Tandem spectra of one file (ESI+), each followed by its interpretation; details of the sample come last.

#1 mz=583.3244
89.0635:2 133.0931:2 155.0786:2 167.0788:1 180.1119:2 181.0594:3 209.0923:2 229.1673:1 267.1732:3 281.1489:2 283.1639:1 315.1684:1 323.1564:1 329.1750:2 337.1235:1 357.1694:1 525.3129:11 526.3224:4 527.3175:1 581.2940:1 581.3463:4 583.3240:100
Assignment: Tentative composition C32H48NaO8+. A better scan would help confirm this. tR 3.9 min.
Fragment ions: 209.0923 = C13H14NaO+ | 281.1489 = C17H22NaO2+ | 283.1639 = C17H24NaO2+ | 315.1684 = C21H24NaO+ | 329.1750 = C20H25O4+ | 525.3129 = C30H46NaO6+ | 583.3240 = C32H48NaO8+ (precursor)

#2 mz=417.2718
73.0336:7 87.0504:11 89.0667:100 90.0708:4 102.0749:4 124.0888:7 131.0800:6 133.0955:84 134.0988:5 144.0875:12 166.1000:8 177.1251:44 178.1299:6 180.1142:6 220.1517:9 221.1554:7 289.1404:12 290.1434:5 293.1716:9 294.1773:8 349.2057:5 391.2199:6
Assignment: Small ions: 133.0955 C5H13N2O2+, 131.0800 C5H11N2O2+. Formula: undetermined. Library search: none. tR 4.2 min.

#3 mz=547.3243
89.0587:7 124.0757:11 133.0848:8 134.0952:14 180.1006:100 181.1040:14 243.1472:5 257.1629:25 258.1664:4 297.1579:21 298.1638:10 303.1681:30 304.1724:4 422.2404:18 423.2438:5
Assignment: Tentative composition C32H43N4O4+. tR 5.3 min.
Fragment ions: 124.0757 = C7H10NO+ | 134.0952 = C9H12N+ | 180.1006 = C10H14NO2+ | 243.1472 = C15H19N2O+ | 257.1629 = C16H21N2O+ | 303.1681 = C17H23N2O3+ | 422.2404 = C25H32N3O3+

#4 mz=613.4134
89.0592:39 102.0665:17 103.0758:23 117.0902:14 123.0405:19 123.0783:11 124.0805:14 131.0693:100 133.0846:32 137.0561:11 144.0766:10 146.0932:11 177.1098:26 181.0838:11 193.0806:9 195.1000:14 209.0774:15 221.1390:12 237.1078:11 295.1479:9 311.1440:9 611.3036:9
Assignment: Small ions: 89.0592 C4H9O2+. Often a marker: 89.0592 (polyethylene glycol unit); isomers are possible. Formula: undetermined. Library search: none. tR 5.6 min.

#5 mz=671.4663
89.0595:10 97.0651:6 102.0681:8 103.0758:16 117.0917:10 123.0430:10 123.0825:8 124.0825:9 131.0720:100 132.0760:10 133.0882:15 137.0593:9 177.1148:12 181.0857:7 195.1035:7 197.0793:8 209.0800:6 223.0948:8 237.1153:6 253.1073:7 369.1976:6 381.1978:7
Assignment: Small ions: 89.0595 C4H9O2+. Formula: undetermined. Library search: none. tR 5.9 min.

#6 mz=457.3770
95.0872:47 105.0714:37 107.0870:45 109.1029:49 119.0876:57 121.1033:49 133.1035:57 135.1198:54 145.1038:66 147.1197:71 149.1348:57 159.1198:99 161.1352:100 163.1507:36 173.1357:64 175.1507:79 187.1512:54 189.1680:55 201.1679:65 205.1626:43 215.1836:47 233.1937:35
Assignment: Formula: undetermined. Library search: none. tR 5.9 min.

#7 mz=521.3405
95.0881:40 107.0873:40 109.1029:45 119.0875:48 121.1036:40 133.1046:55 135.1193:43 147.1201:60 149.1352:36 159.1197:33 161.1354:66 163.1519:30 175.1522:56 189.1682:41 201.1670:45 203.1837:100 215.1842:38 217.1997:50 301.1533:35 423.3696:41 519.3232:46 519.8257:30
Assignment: Tentative composition C30H50O5P+. A better scan would help confirm this. Some main peaks are unassigned, so the spectrum may be mixed. tR 5.9 min.

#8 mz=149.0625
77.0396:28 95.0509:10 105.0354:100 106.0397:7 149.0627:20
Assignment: Tentative formulas, best first: C6H13O2S+ 0.43. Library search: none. tR 5.9 min.

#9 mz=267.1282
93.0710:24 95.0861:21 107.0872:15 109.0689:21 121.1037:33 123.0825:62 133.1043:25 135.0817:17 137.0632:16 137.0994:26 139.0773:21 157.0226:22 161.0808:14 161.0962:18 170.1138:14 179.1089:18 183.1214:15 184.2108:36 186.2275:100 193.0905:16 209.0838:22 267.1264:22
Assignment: Small ions: 95.0861 C7H11+, 93.0710 C7H9+. Formula: undetermined. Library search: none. tR 6.1 min.

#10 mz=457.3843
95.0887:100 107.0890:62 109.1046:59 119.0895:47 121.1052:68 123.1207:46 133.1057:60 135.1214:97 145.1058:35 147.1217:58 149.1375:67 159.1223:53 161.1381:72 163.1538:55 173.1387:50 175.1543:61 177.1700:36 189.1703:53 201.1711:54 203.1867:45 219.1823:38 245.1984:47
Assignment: Small ions: 163.1538 C6H19N4O+, 161.1381 C6H17N4O+. Formula: undetermined. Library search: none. tR 6.3 min.

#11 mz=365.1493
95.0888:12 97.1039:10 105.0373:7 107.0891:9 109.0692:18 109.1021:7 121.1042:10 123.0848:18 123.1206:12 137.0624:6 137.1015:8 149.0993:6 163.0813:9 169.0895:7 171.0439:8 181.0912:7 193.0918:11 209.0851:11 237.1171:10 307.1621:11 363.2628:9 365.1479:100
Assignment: Small ions: 109.1021 C8H13+. Formula: undetermined. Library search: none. tR 6.4 min.

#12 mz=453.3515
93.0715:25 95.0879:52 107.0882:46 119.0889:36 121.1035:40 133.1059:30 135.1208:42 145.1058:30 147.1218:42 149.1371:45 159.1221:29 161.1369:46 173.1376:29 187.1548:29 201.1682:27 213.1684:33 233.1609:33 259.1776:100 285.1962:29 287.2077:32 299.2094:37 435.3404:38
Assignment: Losses from the precursor: H2O to 435.3404. Formula: undetermined. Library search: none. tR 6.6 min.

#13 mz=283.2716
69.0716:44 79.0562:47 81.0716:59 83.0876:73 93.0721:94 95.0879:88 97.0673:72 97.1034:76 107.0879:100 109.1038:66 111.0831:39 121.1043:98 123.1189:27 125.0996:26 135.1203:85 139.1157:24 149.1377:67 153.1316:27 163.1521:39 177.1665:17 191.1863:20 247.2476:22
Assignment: Losses from the precursor: 2 H2O to 247.2476. Formula: undetermined. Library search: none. tR 7.0 min.

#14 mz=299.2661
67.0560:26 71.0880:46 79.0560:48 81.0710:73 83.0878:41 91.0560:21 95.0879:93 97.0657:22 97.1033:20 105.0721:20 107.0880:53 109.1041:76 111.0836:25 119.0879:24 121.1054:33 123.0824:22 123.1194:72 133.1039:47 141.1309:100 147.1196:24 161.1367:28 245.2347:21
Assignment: Losses from the precursor: 3 H2O to 245.2347. Small ions: 81.0710 C6H9+. Formula: undetermined. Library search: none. tR 7.2 min.

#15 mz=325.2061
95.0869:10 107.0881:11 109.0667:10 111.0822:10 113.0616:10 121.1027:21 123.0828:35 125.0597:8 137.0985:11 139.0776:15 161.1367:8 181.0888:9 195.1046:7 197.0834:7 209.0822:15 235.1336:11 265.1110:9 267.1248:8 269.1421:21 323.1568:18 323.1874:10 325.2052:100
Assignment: Losses from the precursor: C4H8 to 269.1421. Small ions: 95.0869 C7H11+. Formula: undetermined. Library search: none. tR 7.2 min.

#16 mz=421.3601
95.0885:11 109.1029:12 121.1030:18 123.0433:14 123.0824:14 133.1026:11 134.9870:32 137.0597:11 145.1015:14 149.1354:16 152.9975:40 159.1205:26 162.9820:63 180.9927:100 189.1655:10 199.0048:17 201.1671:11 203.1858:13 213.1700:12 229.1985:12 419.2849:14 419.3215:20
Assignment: Small ions: 145.1015 C11H13+. Formula: undetermined. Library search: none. tR 7.3 min.

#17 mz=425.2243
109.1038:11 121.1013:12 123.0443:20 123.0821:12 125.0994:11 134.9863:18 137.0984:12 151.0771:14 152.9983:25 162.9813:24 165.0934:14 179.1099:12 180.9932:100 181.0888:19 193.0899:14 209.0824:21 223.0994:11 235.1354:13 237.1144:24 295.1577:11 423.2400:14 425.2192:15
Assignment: Small ions: 121.1013 C9H13+. Formula: undetermined. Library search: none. tR 7.3 min.

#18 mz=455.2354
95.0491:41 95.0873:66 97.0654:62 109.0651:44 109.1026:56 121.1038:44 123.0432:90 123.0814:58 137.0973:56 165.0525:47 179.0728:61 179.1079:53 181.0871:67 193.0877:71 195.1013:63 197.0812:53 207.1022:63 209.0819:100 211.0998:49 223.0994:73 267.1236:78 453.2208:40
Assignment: Small ions: 137.0973 C9H13O+. Tentative formulas, best first: C26H35N2O3S+ 0.10. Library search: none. tR 7.5 min.

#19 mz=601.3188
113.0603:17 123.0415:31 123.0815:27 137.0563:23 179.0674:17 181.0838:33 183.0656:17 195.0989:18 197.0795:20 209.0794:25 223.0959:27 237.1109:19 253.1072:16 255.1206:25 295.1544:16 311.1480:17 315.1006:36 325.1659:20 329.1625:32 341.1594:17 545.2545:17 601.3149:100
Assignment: Losses from the precursor: C4H8 to 545.2545. Formula: undetermined. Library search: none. tR 8.0 min.

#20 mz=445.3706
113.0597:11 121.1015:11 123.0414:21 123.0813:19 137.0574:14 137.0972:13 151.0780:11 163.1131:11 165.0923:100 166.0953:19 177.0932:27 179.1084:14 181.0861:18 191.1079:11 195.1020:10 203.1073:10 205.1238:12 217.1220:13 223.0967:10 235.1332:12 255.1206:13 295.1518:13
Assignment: Tentative composition C29H49O3+. A better scan would help confirm this. tR 8.1 min.

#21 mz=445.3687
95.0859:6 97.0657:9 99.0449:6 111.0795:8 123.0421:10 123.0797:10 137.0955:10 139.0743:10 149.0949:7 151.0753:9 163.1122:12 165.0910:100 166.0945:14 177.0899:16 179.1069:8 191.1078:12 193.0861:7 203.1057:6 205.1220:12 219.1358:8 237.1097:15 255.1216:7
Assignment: Tentative composition C29H49O3+. tR 8.2 min.
Fragment ions: 95.0859 = C7H11+ | 97.0657 = C6H9O+ | 99.0449 = C5H7O2+ | 111.0795 = C7H11O+ | 123.0421 = C7H7O2+ | 137.0955 = C9H13O+ | 139.0743 = C8H11O2+ | 149.0949 = C10H13O+ | 151.0753 = C9H11O2+ | 163.1122 = C11H15O+ | 165.0910 = C10H13O2+ | 177.0899 = C11H13O2+ | 179.1069 = C11H15O2+ | 191.1078 = C12H15O2+ | 193.0861 = C11H13O3+ | 203.1057 = C13H15O2+ | 205.1220 = C13H17O2+ | 219.1358 = C14H19O2+

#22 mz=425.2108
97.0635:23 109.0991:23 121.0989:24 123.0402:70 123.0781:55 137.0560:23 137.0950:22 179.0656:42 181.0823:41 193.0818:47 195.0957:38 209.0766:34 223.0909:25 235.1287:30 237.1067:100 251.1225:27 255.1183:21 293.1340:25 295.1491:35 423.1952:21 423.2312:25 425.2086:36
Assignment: Likely formula C20H34O8 ([M+Na]+, ion C20H34NaO8+). tR 9.5 min.
Fragment ions: 123.0402 = C5H8NaO2+ | 137.0560 = C6H10NaO2+ | 137.0950 = C9H13O+ | 179.0656 = C8H12NaO3+ | 181.0823 = C8H14NaO3+ | 193.0818 = C9H14NaO3+ | 209.0766 = C9H14NaO4+ | 235.1287 = C12H20NaO3+ | 237.1067 = C11H18NaO4+ | 251.1225 = C12H20NaO4+ | 255.1183 = C11H20NaO5+ | 293.1340 = C14H22NaO5+ | 295.1491 = C14H24NaO5+ | 425.2086 = C20H34NaO8+ (precursor)

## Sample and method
Source: Homo sapiens
Acquired on: maXis
Extract: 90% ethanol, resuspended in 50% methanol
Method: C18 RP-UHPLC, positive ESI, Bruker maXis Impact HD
Material: feces (swab extract)
Data set: feeding study
